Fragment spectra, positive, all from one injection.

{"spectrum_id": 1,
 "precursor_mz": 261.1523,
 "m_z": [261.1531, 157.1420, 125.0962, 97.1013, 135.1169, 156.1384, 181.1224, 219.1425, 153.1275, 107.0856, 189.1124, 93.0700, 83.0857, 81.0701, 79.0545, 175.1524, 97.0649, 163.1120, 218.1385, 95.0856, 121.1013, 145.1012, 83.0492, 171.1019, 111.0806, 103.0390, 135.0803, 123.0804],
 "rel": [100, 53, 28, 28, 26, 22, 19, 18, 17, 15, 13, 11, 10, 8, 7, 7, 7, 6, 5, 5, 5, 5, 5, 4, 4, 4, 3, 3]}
Ion formula probably C12H22NO5+. The selected precursor is its M+1 isotope peak. Confidence 0.70. Retention 236 s.

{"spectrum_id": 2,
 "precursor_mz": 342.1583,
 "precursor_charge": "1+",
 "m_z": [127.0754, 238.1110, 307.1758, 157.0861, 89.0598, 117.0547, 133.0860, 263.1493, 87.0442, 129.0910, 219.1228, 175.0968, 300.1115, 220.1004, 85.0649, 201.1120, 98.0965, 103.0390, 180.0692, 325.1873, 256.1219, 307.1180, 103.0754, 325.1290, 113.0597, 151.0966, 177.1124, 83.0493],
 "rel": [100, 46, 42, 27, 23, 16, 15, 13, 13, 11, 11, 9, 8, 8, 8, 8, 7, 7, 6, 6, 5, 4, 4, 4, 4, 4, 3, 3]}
Fragments with one fitting formula: 157.0861 C8H13O3+, 133.0860 C6H13O3+, 129.0910 C7H13O2+, 127.0754 C7H11O2+, 117.0547 C5H9O3+, 103.0390 C4H7O3+, 98.0965 C6H12N+, 89.0598 C4H9O2+, 87.0442 C4H7O2+, 85.0649 C5H9O+. Often a marker: 133.0860 (polyethylene glycol unit), 89.0598 (polyethylene glycol unit); isomers are possible. Formula: undetermined. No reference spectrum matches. Retention 237 s.

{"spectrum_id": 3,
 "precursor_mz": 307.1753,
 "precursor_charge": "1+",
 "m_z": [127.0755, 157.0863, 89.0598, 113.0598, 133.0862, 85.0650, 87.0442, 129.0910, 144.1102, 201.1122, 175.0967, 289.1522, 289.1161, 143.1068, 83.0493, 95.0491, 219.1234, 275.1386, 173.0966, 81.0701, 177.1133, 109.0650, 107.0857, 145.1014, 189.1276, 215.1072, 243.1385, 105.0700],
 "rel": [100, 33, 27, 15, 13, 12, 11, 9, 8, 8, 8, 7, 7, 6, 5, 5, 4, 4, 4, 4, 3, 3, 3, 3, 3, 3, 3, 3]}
Ion formula probably C14H27O7+. Confidence 0.53. Retention 244 s.
Peak formulas, by exact mass: 83.0493 C5H7O+ | 85.0650 C5H9O+ | 87.0442 C4H7O2+ | 89.0598 C4H9O2+ | 95.0491 C6H7O+ | 113.0598 C6H9O2+ (C8H18O5 lost) | 127.0755 C7H11O2+ (C7H16O5 lost) | 129.0910 C7H13O2+ (C7H14O5 lost) | 133.0862 C6H13O3+ (C8H14O4 lost) | 143.1068 C8H15O2+ (C6H12O5 lost) | 157.0863 C8H13O3+ (C6H14O4 lost) | 175.0967 C8H15O4+ (C6H12O3 lost) | 201.1122 C10H17O4+ (C4H10O3 lost)

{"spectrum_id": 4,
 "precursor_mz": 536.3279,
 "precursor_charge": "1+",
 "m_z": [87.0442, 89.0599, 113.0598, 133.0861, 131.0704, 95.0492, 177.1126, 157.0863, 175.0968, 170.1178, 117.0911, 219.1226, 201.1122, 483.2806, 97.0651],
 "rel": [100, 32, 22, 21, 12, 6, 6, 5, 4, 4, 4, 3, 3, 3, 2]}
C22H50NO13+; most likely C22H46O13 as [M+NH4]+. No structure assigned. Class: Organooxygen compounds. Confidence 0.84. Retention 244 s.
Peak formulas, by exact mass: 87.0442 C4H7O2+ | 89.0599 C4H9O2+ | 95.0492 C6H7O+ | 113.0598 C6H9O2+ | 131.0704 C6H11O3+ | 133.0861 C6H13O3+ | 157.0863 C8H13O3+ | 175.0968 C8H15O4+ | 177.1126 C8H17O4+

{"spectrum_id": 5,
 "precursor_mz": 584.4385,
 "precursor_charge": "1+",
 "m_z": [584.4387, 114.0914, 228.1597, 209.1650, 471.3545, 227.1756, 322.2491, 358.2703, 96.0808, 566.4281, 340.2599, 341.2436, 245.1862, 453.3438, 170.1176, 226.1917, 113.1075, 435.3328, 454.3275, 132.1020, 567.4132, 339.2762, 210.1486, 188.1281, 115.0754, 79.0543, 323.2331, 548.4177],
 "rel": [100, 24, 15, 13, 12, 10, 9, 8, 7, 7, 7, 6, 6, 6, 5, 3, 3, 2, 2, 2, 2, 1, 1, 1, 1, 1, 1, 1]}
Likely NCCCCCC(=O)NCCCCCC(=O)NCCCCCC(=O)NCCCCCC(=O)NCCCCCC(=O)O (C30H57N5O6, [M+H]+). Class: Fatty Acyls. Confidence 0.80. Retention 245 s.
Ranked candidates for C30H57N5O6 [M+H]+: 0.80 NCCCCCC(=O)NCCCCCC(=O)NCCCCCC(=O)NCCCCCC(=O)NCCCCCC(=O)O | 0.20 other
Peak formulas, by exact mass: 96.0808 C6H10N+ | 113.1075 C6H13N2+ | 114.0914 C6H12NO+ (*C(=O)CCCCCN) | 132.1020 C6H14NO2+ (*NCCCCCC(=O)O) | 170.1176 C9H16NO2+ | 209.1650 C12H21N2O+ | 226.1917 C12H24N3O+ | 227.1756 C12H23N2O2+ (*C(=O)CCCCCNC(=O)CCCCCN) | 228.1597 C12H22NO3+ (*CCCCCC(=O)NCCCCCC(=O)O) | 245.1862 C12H25N2O3+ (*NCCCCCC(=O)NCCCCCC(=O)O) | 322.2491 C18H32N3O2+ | 339.2762 C18H35N4O2+ | 340.2599 C18H34N3O3+ (*C(=O)CCCCCNC(=O)CCCCCNC(=O)CCCCCN) | 341.2436 C18H33N2O4+ (*CCCCCC(=O)NCCCCCC(=O)NCCCCCC(=O)O) | 358.2703 C18H36N3O4+ (*NCCCCCC(=O)NCCCCCC(=O)NCCCCCC(=O)O) | 435.3328 C24H43N4O3+ (C6H15NO3 lost) | 453.3438 C24H45N4O4+ (*C(=O)CCCCCNC(=O)CCCCCNC(=O)CCCCCNC(=O)CCCCCN) | 454.3275 C24H44N3O5+ (*CCCCCC(=O)NCCCCCC(=O)NCCCCCC(=O)NCCCCCC(=O)O) | 471.3545 C24H47N4O5+ (*NCCCCCC(=O)NCCCCCC(=O)NCCCCCC(=O)NCCCCCC(=O)O) | 566.4281 C30H56N5O5+ (H2O lost) | 567.4132 C30H55N4O6+ (NH3 lost) | 584.4387 precursor

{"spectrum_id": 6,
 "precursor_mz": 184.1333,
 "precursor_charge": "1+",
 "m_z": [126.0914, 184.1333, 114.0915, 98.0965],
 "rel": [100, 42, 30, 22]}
C10H18NO2+; most likely C10H17NO2 as [M+H]+. No structure assigned. Confidence 0.80. Retention 249 s.
Ranked candidates for C10H17NO2 [M+H]+: 0.32 1-(3-oxobutyl)azepan-2-one, CC(=O)CCN1CCCCCC1=O | 0.68 other
Peak formulas, by exact mass: 98.0965 C6H12N+ (C4H6O2 lost) | 114.0915 C6H12NO+ (C4H6O lost) | 126.0914 C7H12NO+ (C3H6O lost) | 184.1333 precursor

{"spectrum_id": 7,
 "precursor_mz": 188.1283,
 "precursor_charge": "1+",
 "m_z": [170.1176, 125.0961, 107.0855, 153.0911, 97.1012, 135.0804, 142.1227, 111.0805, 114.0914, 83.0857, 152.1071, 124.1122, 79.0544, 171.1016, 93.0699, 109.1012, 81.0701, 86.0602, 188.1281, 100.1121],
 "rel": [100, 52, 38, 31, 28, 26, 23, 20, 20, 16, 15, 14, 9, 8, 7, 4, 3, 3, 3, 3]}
Tentatively 9-amino-9-oxononanoic acid, NC(=O)CCCCCCCC(=O)O (C9H17NO3, [M+H]+). Class: Fatty Acyls. Confidence 0.53. Retention 251 s.
Ranked candidates for C9H17NO3 [M+H]+: 0.53 9-amino-9-oxononanoic acid, NC(=O)CCCCCCCC(=O)O | 0.07 8-amino-7-oxononanoic acid, CC(N)C(=O)CCCCCC(=O)O | 0.05 8-amino-2-methyl-8-oxooctanoic acid, CC(CCCCCC(N)=O)C(=O)O | 0.35 other
Peak formulas, by exact mass: 79.0544 C6H7+ (C3H11NO3 lost) | 83.0857 C6H11+ (C3H7NO3 lost) | 93.0699 C7H9+ (C2H9NO3 lost) | 97.1012 C7H13+ (C2H5NO3 lost) | 107.0855 C8H11+ (CH7NO3 lost) | 111.0805 C7H11O+ (C2H7NO2 lost) | 114.0914 C6H12NO+ (C3H6O2 lost) | 124.1122 C8H14N+ (CH2O2 + H2O lost) | 125.0961 C8H13O+ (CH5NO2 lost) | 135.0804 C9H11O+ (2 H2O + NH3 lost) | 142.1227 C8H16NO+ (CH2O2 lost) | 152.1071 C9H14NO+ (2 H2O lost) | 153.0911 C9H13O2+ (H2O + NH3 lost) | 170.1176 C9H16NO2+ (H2O lost) | 171.1016 C9H15O3+ (NH3 lost) | 188.1281 precursor

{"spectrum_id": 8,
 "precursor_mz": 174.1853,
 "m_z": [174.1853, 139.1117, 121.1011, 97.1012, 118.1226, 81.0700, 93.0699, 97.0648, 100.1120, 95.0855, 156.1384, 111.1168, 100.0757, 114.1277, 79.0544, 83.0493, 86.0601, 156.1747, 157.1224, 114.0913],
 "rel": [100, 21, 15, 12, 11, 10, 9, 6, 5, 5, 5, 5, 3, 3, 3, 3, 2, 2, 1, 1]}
C10H24NO+; most likely C10H23NO as [M+H]+. No structure assigned. Retention 252 s.

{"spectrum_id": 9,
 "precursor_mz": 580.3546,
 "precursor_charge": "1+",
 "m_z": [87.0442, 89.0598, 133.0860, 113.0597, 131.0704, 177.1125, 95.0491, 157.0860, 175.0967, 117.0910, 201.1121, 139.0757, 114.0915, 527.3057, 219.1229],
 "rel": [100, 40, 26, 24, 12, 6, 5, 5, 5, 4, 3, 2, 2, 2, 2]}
Ion formula probably C24H54NO14+. Class: Organooxygen compounds. Confidence 0.66. Retention 255 s.
Ranked candidates for C24H50O14 [M+NH4]+: 0.20 OCCOCCOCCOCCOCCOCCOCCOCCOCCOCCOCCOCCOO | 0.04 OCCOCCOCCOCCOCCOCCOOCCOCCOCCOCCOCCOCCO | 0.76 other
Peak formulas, by exact mass: 87.0442 C4H7O2+ | 89.0598 C4H9O2+ | 95.0491 C6H7O+ | 113.0597 C6H9O2+ | 117.0910 C6H13O2+ | 131.0704 C6H11O3+ | 133.0860 C6H13O3+ | 157.0860 C8H13O3+ | 175.0967 C8H15O4+ | 177.1125 C8H17O4+

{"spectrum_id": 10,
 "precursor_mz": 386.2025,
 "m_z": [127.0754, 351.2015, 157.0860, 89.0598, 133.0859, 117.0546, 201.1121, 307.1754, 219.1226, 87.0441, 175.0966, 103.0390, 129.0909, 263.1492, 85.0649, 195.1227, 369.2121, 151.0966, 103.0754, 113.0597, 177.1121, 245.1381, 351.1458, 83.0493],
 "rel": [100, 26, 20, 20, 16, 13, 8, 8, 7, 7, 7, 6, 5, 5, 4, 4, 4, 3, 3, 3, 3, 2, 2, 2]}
Ion formula probably C15H32NO10+. Confidence 0.64. Retention 255 s.
Peak formulas, by exact mass: 85.0649 C5H9O+ | 87.0441 C4H7O2+ | 89.0598 C4H9O2+ | 103.0390 C4H7O3+ | 117.0546 C5H9O3+ | 127.0754 C7H11O2+ | 129.0909 C7H13O2+ | 133.0859 C6H13O3+ | 157.0860 C8H13O3+ | 175.0966 C8H15O4+ | 195.1227 C8H19O5+ (C7H13NO5 lost) | 201.1121 C10H17O4+ (C5H15NO6 lost) | 219.1226 C10H19O5+ (C5H13NO5 lost) | 263.1492 C12H23O6+ (C3H9NO4 lost) | 307.1754 C14H27O7+ (CH5NO3 lost)

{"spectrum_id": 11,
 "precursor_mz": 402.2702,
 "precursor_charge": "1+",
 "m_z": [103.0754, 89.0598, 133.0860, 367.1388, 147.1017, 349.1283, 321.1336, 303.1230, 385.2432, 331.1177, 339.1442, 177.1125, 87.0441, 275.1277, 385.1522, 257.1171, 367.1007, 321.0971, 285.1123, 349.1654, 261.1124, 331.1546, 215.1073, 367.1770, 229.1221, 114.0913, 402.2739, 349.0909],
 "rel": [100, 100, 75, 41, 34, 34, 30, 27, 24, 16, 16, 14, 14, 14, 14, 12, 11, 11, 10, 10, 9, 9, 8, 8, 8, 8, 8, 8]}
Tentatively COCCOCCOCCOCCOCCOCCOCCOCCO or a related isomer (C17H36O9, [M+NH4]+). Confidence 0.52. Retention 256 s.
Ranked candidates for C17H36O9 [M+NH4]+: 0.35 COCCOCCOCCOCCOCCOCCOCCOCCO | 0.65 other
Peak formulas, by exact mass: 87.0441 C4H7O2+ | 89.0598 C4H9O2+ | 103.0754 C5H11O2+ | 133.0860 C6H13O3+ | 147.1017 C7H15O3+ | 177.1125 C8H17O4+ | 215.1073 C14H15O2+ (C3H25NO7 lost) | 385.2432 C17H37O9+ (NH3 lost) | 402.2739 precursor

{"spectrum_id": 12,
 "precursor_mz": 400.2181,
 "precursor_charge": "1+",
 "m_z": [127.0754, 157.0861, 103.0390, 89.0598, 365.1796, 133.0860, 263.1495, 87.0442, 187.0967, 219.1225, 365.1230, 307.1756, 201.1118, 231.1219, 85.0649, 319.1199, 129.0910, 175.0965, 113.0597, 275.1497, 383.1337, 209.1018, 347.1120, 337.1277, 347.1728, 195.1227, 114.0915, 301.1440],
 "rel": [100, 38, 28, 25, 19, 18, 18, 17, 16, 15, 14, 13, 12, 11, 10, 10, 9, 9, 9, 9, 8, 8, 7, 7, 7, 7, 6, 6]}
C16H34NO10+; most likely C16H30O10 as [M+NH4]+. No structure assigned. Confidence 0.89. Retention 262 s.
Peak formulas, by exact mass: 85.0649 C5H9O+ | 87.0442 C4H7O2+ | 89.0598 C4H9O2+ | 103.0390 C4H7O3+ | 113.0597 C6H9O2+ | 127.0754 C7H11O2+ | 129.0910 C7H13O2+ | 133.0860 C6H13O3+ | 157.0861 C8H13O3+ | 175.0965 C8H15O4+ | 187.0967 C9H15O4+ | 195.1227 C8H19O5+ | 201.1118 C10H17O4+ (C6H17NO6 lost) | 209.1018 C8H17O6+ (C8H17NO4 lost) | 219.1225 C10H19O5+ (C6H15NO5 lost) | 263.1495 C12H23O6+ (C4H11NO4 lost) | 275.1497 C13H23O6+ (C3H11NO4 lost) | 307.1756 C14H27O7+ (C2H7NO3 lost)

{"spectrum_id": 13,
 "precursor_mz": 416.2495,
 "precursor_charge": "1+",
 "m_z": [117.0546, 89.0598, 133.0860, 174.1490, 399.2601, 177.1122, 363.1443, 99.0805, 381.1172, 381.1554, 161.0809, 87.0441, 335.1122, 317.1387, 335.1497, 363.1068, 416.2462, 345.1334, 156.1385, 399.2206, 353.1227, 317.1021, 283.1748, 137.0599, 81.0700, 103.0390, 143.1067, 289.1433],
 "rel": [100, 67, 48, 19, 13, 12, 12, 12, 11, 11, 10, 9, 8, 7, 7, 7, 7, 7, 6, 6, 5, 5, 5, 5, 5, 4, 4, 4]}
Tentatively COC(=O)COCCOCCOCCOCCOCCOCCOCCO or a related isomer (C17H34O10, [M+NH4]+). Confidence 0.52. Retention 264 s.
Ranked candidates for C17H34O10 [M+NH4]+: 0.38 COC(=O)COCCOCCOCCOCCOCCOCCOCCO | 0.62 other
Peak formulas, by exact mass: 81.0700 C6H9+ | 87.0441 C4H7O2+ | 89.0598 C4H9O2+ | 99.0805 C6H11O+ | 103.0390 C4H7O3+ | 117.0546 C5H9O3+ | 133.0860 C6H13O3+ | 137.0599 C8H9O2+ | 143.1067 C8H15O2+ | 156.1385 C9H18NO+ | 161.0809 C7H13O4+ | 174.1490 C9H20NO2+ | 177.1122 C8H17O4+ | 283.1748 C12H27O7+ (C5H11NO3 lost) | 416.2462 precursor

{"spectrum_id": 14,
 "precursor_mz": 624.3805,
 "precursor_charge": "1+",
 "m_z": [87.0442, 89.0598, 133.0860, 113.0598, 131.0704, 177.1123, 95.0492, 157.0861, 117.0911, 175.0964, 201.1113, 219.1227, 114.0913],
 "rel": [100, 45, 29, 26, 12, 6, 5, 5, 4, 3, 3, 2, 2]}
Ion formula probably C26H58NO15+. Another ion of the same compound would help confirm this. Confidence 0.90. Retention 265 s.
Peak formulas, by exact mass: 87.0442 C4H7O2+ | 89.0598 C4H9O2+ | 95.0492 C6H7O+ | 113.0598 C6H9O2+ | 117.0911 C6H13O2+ | 131.0704 C6H11O3+ | 133.0860 C6H13O3+ | 157.0861 C8H13O3+ | 177.1123 C8H17O4+

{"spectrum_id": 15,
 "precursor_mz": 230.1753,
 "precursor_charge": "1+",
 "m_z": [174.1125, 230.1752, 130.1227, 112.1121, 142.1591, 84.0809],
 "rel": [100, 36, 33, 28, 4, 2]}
Likely Icaridin, CCC(C)OC(=O)N1CCCCC1CCO (C12H23NO3, [M+H]+). Confidence 0.81. Retention 270 s.
Ranked candidates for C12H23NO3 [M+H]+: 0.81 Icaridin, CCC(C)OC(=O)N1CCCCC1CCO | 0.19 other
Peak formulas, by exact mass: 112.1121 C7H14N+ (C5H10O3 lost) | 130.1227 C7H16NO+ (*N1CCCCC1CCO) | 142.1591 C9H20N+ (C3H4O3 lost) | 174.1125 C8H16NO3+ (*OC(=O)N1CCCCC1CCO) | 230.1752 precursor

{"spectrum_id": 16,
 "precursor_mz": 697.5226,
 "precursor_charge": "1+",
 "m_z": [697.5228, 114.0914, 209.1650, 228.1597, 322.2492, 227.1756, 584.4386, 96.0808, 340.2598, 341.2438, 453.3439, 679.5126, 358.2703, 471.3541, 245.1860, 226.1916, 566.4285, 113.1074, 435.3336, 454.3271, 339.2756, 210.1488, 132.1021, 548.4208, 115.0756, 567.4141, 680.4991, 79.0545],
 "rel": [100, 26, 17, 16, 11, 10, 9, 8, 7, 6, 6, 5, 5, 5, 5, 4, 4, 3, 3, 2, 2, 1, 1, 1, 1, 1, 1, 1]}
Likely NCCCCCC(=O)NCCCCCC(=O)NCCCCCC(=O)NCCCCCC(=O)NCCCCCC(=O)NCCCCCC(=O)O (C36H68N6O7, [M+H]+). Confidence 0.79. Retention 275 s.
Ranked candidates for C36H68N6O7 [M+H]+: 0.79 NCCCCCC(=O)NCCCCCC(=O)NCCCCCC(=O)NCCCCCC(=O)NCCCCCC(=O)NCCCCCC(=O)O | 0.21 other
Peak formulas, by exact mass: 96.0808 C6H10N+ | 113.1074 C6H13N2+ | 114.0914 C6H12NO+ (*C(=O)CCCCCN) | 132.1021 C6H14NO2+ (*NCCCCCC(=O)O) | 209.1650 C12H21N2O+ | 210.1488 C12H20NO2+ | 226.1916 C12H24N3O+ | 227.1756 C12H23N2O2+ (*C(=O)CCCCCNC(=O)CCCCCN) | 228.1597 C12H22NO3+ (*CCCCCC(=O)NCCCCCC(=O)O) | 245.1860 C12H25N2O3+ (*NCCCCCC(=O)NCCCCCC(=O)O) | 322.2492 C18H32N3O2+ | 339.2756 C18H35N4O2+ | 340.2598 C18H34N3O3+ (*C(=O)CCCCCNC(=O)CCCCCNC(=O)CCCCCN) | 341.2438 C18H33N2O4+ (*CCCCCC(=O)NCCCCCC(=O)NCCCCCC(=O)O) | 358.2703 C18H36N3O4+ (*NCCCCCC(=O)NCCCCCC(=O)NCCCCCC(=O)O) | 435.3336 C24H43N4O3+ | 453.3439 C24H45N4O4+ (*C(=O)CCCCCNC(=O)CCCCCNC(=O)CCCCCNC(=O)CCCCCN) | 454.3271 C24H44N3O5+ (*CCCCCC(=O)NCCCCCC(=O)NCCCCCC(=O)NCCCCCC(=O)O) | 471.3541 C24H47N4O5+ (*NCCCCCC(=O)NCCCCCC(=O)NCCCCCC(=O)NCCCCCC(=O)O) | 566.4285 C30H56N5O5+ (C6H13NO2 lost) | 584.4386 C30H58N5O6+ (C6H11NO lost) | 679.5126 C36H67N6O6+ (H2O lost) | 697.5228 precursor

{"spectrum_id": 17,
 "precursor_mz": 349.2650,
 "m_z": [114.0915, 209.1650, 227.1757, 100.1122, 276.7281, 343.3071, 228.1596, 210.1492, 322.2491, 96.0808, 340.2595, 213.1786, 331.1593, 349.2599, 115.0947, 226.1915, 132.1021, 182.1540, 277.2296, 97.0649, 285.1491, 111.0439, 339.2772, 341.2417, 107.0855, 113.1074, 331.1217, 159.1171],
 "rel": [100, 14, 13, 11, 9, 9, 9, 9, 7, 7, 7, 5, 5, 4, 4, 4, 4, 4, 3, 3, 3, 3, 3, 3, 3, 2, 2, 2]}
Fragments with one fitting formula: 114.0915 C6H12NO+, 100.1122 C6H14N+, 96.0808 C6H10N+. Formula: undetermined. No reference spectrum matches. Retention 279 s.

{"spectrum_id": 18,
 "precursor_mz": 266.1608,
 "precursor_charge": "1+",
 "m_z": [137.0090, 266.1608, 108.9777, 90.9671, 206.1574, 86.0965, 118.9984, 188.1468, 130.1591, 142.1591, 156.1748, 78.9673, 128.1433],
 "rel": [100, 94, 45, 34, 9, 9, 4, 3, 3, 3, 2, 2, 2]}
Ion formula probably C12H28NOS2+. Confidence 0.79. Retention 286 s.
Peak formulas, by exact mass: 86.0965 C5H12N+ (C7H16OS2 lost) | 90.9671 C2H3S2+ (C10H25NO lost) | 108.9777 C2H5OS2+ (C10H23N lost) | 137.0090 C4H9OS2+ (C8H19N lost) | 206.1574 C10H24NOS+ (C2H4S lost) | 266.1608 precursor

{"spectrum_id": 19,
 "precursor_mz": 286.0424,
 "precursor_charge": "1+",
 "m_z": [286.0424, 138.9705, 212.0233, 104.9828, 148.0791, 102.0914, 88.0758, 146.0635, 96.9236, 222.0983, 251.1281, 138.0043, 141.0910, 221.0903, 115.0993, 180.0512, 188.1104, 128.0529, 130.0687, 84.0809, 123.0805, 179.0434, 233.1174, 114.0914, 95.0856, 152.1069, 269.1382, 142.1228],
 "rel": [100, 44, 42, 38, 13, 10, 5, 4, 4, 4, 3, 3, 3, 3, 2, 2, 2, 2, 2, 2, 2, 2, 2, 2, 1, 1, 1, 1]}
Formula: undetermined. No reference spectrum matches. Retention 286 s.

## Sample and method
Source given for the study: environmental samples
MS platform: Q Exactive
Study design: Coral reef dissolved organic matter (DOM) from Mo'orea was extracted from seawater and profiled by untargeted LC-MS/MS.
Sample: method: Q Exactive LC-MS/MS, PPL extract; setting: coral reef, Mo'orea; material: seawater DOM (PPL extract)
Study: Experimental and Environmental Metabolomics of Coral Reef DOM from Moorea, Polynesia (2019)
